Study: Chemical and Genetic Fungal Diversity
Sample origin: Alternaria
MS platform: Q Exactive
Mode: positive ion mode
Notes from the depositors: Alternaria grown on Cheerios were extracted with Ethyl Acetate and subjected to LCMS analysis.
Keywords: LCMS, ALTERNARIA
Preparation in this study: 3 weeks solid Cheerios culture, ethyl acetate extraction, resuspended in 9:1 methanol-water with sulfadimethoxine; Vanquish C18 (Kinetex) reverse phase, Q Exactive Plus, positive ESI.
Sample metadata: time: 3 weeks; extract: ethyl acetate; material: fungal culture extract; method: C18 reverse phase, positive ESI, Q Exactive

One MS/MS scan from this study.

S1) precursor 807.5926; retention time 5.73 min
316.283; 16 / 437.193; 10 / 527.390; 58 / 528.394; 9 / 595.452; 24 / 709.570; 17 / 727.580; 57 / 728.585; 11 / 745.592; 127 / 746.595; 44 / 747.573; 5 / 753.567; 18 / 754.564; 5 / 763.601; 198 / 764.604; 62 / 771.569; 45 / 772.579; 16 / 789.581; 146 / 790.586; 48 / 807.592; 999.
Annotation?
Neutral losses: H2O to 789.581, CO2 to 763.601.
